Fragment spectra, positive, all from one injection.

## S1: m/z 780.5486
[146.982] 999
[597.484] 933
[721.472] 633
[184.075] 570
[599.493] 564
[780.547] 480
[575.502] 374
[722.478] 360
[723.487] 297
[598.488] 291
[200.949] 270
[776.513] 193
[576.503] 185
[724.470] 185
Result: Likely the lipid PC 34:2 (C42H80NO8P, [M+Na]+). Observed at 13.2 min.
Assigned peaks: 780.547: precursor; 722.478: C38H70NNaO8P+ loss of C4H10; 721.472: C39H71NaO8P+ loss of C3H9N; 146.982: C2H5NaO4P+

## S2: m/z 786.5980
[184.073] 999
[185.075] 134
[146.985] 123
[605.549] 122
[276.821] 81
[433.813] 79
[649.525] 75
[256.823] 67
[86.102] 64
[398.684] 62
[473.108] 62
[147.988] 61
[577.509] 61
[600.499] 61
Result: Best ion formula, uncertain: C44H85NO8P+. Class: Glycerophospholipids. Observed at 13.3 min.
Assigned peaks: 649.525: C43H69O4+; 605.549: C39H73O4+; 146.985: C4H4O4P+

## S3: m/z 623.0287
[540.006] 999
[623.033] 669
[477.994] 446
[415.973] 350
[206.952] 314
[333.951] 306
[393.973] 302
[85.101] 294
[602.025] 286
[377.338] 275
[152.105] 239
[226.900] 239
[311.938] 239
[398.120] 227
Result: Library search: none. No confident formula. Low-mass fragments fit 85.101 C6H13+. Observed at 13.4 min.

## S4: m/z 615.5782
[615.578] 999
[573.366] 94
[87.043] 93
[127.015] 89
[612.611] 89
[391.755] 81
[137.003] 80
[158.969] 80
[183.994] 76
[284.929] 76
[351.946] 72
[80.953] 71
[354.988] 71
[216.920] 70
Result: Best ion formula, uncertain: C38H76N2NaO2+. Another ion of the same compound would help confirm this. Observed at 13.1 min.

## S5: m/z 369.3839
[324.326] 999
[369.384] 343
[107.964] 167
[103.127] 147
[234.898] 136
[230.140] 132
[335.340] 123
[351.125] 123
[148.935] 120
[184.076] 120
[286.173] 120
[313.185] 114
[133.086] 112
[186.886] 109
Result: Best ion formula, uncertain: C23H49N2O+. Observed at 13.2 min.

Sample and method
Mass spectrometer: maXis
Study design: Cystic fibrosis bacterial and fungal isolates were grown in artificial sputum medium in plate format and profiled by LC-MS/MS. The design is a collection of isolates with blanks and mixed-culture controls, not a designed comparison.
Run type: blank
Title: CF Strains ASM Media
Tags: Cystic Fibrosis, isolates, pathogen
Accession: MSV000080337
